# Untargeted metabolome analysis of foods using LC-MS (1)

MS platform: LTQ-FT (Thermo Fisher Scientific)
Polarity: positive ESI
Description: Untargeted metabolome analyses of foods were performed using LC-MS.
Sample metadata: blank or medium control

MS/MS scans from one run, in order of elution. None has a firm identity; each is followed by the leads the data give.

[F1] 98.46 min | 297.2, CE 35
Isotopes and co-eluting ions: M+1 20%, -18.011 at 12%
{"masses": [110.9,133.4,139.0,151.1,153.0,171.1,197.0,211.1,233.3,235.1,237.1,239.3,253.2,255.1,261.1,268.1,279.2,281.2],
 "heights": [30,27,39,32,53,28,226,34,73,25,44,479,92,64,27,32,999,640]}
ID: Ion formula probably C18H33O3+. The call may need more than this one scan.

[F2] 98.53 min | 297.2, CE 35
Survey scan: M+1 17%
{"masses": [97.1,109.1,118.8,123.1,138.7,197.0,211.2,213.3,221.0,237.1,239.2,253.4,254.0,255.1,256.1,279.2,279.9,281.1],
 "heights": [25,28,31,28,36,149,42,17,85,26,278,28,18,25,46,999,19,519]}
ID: Ion formula probably C18H33O3+. The call may need more than this one scan.

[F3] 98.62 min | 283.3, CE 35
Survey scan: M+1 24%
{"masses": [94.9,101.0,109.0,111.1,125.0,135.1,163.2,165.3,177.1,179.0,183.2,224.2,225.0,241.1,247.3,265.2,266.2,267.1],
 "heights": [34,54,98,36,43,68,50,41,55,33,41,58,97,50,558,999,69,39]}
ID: Ion formula probably C18H35O2+. This scan alone may not settle the call.

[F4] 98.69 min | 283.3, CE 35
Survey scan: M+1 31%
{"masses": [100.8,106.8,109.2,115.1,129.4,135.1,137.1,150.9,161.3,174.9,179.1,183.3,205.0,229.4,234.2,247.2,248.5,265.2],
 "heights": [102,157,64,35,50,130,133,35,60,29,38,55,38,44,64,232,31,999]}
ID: Ion formula probably C18H35O2+. This scan alone may not settle the call.

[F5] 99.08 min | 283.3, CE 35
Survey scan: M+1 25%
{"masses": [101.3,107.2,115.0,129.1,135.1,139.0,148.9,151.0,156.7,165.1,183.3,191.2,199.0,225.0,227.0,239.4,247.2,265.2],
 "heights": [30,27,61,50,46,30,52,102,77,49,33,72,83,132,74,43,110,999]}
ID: Ion formula probably C18H35O2+. The call may need more than this one scan.

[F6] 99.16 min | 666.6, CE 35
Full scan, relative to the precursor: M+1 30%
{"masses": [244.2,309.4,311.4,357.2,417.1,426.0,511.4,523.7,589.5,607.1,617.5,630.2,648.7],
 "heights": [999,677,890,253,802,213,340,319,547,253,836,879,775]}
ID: Ion formula probably C41H80NO5+. The call may need more than this one scan.

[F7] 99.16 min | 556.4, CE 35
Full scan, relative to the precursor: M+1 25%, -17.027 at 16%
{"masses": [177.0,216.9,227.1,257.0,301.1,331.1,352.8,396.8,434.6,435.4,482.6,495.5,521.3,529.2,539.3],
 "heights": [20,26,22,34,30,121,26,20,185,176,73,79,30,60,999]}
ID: Ion formula probably C28H62NO9+. The call may need more than this one scan.

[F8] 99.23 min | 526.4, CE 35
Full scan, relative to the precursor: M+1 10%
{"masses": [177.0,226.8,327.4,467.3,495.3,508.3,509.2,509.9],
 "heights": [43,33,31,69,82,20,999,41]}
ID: Ion formula probably C27H60NO8+. The call may need more than this one scan.

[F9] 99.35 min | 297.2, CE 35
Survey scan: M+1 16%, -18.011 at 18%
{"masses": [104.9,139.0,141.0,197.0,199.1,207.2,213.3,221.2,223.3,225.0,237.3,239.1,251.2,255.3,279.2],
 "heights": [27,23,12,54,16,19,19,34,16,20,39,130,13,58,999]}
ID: Ion formula probably C18H33O3+. The call may need more than this one scan.

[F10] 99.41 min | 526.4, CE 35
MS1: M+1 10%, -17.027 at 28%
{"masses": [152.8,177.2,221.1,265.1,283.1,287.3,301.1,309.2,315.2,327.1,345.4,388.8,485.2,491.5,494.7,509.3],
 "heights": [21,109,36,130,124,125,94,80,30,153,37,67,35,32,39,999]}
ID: Ion formula probably C27H60NO8+. The call may need more than this one scan.

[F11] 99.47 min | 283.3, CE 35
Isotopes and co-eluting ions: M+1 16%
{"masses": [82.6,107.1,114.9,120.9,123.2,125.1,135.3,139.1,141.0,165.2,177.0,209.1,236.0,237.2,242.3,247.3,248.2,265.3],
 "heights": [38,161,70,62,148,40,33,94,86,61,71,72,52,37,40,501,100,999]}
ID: Ion formula probably C18H35O2+. The call may need more than this one scan.

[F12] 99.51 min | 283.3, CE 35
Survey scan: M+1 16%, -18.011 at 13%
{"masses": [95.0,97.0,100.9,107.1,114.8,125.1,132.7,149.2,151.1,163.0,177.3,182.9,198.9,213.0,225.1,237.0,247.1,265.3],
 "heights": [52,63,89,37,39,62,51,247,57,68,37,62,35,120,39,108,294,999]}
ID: Ion formula probably C18H35O2+. The call may need more than this one scan.

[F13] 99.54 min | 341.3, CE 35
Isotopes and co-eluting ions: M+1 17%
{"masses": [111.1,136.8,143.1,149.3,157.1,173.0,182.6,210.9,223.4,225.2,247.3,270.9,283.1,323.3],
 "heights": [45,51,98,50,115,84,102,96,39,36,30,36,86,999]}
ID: Ion formula probably C23H33O2+. The call may need more than this one scan.

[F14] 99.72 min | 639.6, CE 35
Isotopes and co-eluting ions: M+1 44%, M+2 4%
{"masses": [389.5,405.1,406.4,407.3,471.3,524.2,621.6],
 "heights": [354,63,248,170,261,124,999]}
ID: Ion formula probably C39H75O6+. Another ion of the same compound would help confirm this.

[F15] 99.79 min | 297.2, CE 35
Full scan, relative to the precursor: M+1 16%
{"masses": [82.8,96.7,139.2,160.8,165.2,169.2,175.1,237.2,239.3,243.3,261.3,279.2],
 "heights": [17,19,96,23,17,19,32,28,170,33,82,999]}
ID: The ion is C18H33O3+. This scan alone may not settle the call.

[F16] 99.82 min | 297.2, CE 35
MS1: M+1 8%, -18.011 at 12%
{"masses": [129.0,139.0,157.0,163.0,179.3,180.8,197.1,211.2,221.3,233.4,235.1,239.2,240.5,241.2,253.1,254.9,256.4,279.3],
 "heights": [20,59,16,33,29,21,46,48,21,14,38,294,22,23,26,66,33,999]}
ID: The ion is C18H33O3+. This scan alone may not settle the call.

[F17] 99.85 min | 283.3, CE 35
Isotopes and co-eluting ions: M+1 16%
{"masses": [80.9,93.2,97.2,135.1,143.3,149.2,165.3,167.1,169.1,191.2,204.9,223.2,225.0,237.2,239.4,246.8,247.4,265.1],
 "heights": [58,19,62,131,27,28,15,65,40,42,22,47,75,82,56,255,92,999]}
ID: Ion formula probably C18H35O2+. This scan alone may not settle the call.

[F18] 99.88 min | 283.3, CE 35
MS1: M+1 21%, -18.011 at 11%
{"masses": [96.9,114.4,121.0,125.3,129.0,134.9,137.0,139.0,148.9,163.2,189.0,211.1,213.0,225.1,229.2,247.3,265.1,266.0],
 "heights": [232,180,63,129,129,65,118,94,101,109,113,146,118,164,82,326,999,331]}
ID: Ion formula probably C18H35O2+. This scan alone may not settle the call.

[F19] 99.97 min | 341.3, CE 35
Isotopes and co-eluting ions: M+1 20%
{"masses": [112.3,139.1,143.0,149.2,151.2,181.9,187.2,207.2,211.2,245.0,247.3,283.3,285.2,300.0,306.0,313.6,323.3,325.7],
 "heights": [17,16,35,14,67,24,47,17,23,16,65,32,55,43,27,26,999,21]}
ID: Ion formula probably C23H33O2+. The call may need more than this one scan.

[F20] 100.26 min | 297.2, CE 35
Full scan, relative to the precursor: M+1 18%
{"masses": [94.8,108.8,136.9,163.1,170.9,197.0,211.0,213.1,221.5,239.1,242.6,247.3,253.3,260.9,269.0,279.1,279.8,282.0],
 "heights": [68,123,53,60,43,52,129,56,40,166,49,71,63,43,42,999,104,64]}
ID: Ion formula probably C18H33O3+. The call may need more than this one scan.

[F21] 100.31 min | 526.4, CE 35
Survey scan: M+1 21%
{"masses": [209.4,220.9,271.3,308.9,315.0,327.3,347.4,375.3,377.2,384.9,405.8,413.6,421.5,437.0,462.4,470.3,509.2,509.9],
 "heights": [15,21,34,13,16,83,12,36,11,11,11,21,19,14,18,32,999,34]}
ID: Ion formula probably C27H60NO8+. The call may need more than this one scan.

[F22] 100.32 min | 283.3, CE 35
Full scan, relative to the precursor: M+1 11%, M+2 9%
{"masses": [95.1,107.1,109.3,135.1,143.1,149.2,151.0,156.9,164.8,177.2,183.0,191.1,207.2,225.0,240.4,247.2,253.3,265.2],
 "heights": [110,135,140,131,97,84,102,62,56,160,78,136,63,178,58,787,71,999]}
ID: Ion formula probably C18H35O2+. The call may need more than this one scan.

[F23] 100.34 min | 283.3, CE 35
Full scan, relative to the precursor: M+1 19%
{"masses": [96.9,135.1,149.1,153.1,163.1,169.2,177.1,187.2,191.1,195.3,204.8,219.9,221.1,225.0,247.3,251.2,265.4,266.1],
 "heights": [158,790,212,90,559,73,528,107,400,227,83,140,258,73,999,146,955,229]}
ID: Ion formula probably C18H35O2+. The call may need more than this one scan.

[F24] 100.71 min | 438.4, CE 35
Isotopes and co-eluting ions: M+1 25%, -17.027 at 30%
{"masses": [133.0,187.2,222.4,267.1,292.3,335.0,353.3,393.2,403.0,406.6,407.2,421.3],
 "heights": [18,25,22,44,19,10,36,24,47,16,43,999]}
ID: Ion formula probably C23H52NO6+. The call may need more than this one scan.

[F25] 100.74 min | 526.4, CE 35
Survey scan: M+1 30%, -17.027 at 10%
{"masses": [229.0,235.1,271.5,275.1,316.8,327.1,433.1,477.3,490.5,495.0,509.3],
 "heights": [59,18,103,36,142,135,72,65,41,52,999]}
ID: Ion formula probably C27H60NO8+. The call may need more than this one scan.
